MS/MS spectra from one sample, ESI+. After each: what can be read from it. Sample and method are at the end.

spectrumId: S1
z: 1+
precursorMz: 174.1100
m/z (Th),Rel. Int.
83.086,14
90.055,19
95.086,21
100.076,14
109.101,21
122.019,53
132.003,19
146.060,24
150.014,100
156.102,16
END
By mass alone: 100.076 C5H10NO+. Elutes at 1.3 min.

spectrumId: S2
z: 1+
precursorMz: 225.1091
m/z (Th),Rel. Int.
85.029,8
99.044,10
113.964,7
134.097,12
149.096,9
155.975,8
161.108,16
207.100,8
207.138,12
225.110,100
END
Mass differences fit H2O to 207.100. By mass alone: 99.044 C5H7O2+, 85.029 C4H5O2+. Elutes at 1.4 min.

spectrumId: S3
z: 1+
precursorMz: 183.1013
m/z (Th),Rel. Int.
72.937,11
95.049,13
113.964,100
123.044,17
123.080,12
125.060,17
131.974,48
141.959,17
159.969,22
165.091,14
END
The ion is C10H15O3+. Possibly formed in the source. Much of the strong signal is not assigned to this ion. Elutes at 1.4 min.

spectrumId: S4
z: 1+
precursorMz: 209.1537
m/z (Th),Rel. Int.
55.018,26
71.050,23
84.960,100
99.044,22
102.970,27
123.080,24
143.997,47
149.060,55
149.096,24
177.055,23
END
Best ion formula, uncertain: C13H21O2+. Elutes at 1.4 min.
Peak formulas, by exact mass: 55.018 C3H3O+; 71.050 C4H7O+; 99.044 C5H7O2+; 123.080 C8H11O+ (loss of C5H10O); 149.096 C10H13O+ (loss of C3H8O)

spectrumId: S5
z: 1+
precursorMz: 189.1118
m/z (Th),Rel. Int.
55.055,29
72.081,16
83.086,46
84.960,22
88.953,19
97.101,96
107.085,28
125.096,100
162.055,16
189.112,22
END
Mass differences fit CH2O2 + H2O to 125.096. By mass alone: 125.096 C8H13O+, 97.101 C7H13+, 83.086 C6H11+, 72.081 C4H10N+, 55.055 C4H7+. Elutes at 1.4 min.

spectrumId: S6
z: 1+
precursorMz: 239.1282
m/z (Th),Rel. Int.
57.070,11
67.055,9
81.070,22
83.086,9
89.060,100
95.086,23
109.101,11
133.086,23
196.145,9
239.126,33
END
Likely formula C13H18O4 ([M+H]+, ion C13H19O4+). This scan alone may not settle the call. Elutes at 1.4 min.
Peak formulas, by exact mass: 57.070 C4H9+; 67.055 C5H7+; 81.070 C6H9+; 83.086 C6H11+; 89.060 C4H9O2+; 95.086 C7H11+; 109.101 C8H13+; 133.086 C6H13O3+; 239.126 C13H19O4+ (precursor)

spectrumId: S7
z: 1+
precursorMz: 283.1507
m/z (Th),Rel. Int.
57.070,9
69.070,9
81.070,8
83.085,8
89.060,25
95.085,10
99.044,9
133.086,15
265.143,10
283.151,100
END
By mass alone: 133.086 C6H13O3+, 95.085 C7H11+, 89.060 C4H9O2+, 83.085 C6H11+, 81.070 C6H9+, 69.070 C5H9+, 57.070 C4H9+. Elutes at 1.4 min.

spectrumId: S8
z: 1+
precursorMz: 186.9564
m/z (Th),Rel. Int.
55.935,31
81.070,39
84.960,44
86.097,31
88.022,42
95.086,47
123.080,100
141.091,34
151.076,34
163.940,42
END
Likely inorganic or metal-containing ion. Elutes at 1.4 min.

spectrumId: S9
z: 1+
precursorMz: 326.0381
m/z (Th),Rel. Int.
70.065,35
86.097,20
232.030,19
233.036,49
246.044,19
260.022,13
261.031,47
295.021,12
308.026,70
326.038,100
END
[M+H]+ of C11H11N5O3S2, probably Urothion, CSc1c(C(O)CO)sc2nc3nc(N)[nH]c(=O)c3nc12. Class: Pteridines and derivatives. Elutes at 1.4 min.
Structure candidates for C11H11N5O3S2 [M+H]+, most likely first: Urothion, CSc1c(C(O)CO)sc2nc3nc(N)[nH]c(=O)c3nc12 (75%); something else (25%)
Peak formulas, by exact mass: 70.065 C4H8N+; 232.030 C9H6N5OS+ (loss of C2H6O2S); 233.036 C9H7N5OS+•; 246.044 C10H8N5OS+ (loss of CH4O2S); 261.031 C10H7N5O2S+•; 295.021 C10H9N5O2S2+•; 308.026 C11H10N5O2S2+ (loss of H2O); 326.038 C11H12N5O3S2+ (precursor)

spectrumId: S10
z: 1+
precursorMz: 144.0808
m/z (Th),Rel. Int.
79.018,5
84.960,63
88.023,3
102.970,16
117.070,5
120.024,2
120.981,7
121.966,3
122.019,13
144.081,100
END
Best ion formula, uncertain: C10H10N+. Elutes at 1.4 min.

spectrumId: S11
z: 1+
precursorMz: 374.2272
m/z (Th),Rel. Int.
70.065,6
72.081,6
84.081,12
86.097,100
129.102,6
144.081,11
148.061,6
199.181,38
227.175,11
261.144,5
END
[M+H]+ of C17H31N3O6; a weak lead is Ile-Ile-Glu, CCC(C)C(N)C(=O)NC(C(=O)NC(CCC(=O)O)C(=O)O)C(C)CC or something close to it. Elutes at 1.4 min.
Structure candidates for C17H31N3O6 [M+H]+, most likely first: Ile-Ile-Glu, CCC(C)C(N)C(=O)NC(C(=O)NC(CCC(=O)O)C(=O)O)C(C)CC (16%); Leu-Leu-Glu, CC(C)CC(N)C(=O)NC(CC(C)C)C(=O)NC(CCC(=O)O)C(=O)O (10%); Ile-Leu-Glu, CCC(C)C(N)C(=O)NC(CC(C)C)C(=O)NC(CCC(=O)O)C(=O)O (7%); Leu-Ile-Glu, CCC(C)C(NC(=O)C(N)CC(C)C)C(=O)NC(CCC(=O)O)C(=O)O (5%); something else (62%)
Peak formulas, by exact mass: 70.065 C4H8N+; 72.081 C4H10N+; 84.081 C5H10N+; 86.097 C5H12N+; 129.102 C6H13N2O+; 144.081 C10H10N+; 148.061 C5H10NO4+; 199.181 C11H23N2O+; 227.175 C12H23N2O2+; 261.144 C11H21N2O5+

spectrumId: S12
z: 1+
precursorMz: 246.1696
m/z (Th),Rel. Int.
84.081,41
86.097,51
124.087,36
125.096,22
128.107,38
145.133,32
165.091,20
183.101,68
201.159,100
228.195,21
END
The ion is C12H24NO4+. This scan alone may not settle the call. Elutes at 1.4 min.
Peak formulas, by exact mass: 125.096 C8H13O+; 165.091 C10H13O2+ (loss of C2H11NO2); 183.101 C10H15O3+ (loss of C2H9NO)

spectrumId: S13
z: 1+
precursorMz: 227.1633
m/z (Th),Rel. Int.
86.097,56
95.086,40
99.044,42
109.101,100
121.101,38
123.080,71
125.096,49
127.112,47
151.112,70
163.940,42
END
By mass alone: 127.112 C8H15O+, 121.101 C9H13+, 109.101 C8H13+, 99.044 C5H7O2+, 95.086 C7H11+. Elutes at 1.4 min.

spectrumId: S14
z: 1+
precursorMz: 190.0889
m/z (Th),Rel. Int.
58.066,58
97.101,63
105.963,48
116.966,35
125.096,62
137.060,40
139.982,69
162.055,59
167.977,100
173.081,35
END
Best ion formula, uncertain: C8H16NO2S+. This spectrum alone may not be enough to confirm it. Much of the strong signal is not assigned to this ion. Elutes at 1.4 min.

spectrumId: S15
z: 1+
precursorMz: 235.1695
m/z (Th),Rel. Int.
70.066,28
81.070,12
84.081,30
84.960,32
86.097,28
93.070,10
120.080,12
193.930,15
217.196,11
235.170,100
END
By mass alone: 93.070 C7H9+, 86.097 C5H12N+, 84.081 C5H10N+, 81.070 C6H9+, 70.066 C4H8N+. Elutes at 1.5 min.

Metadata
Sample origin: Homo sapiens
Acquired on: Q Exactive
Sample: extract: ethanol-water (9:1); method: C18 positive ESI, Q Exactive; clinical group: healthy; material: feces
Data set: Amerindians UrbanizationGradient
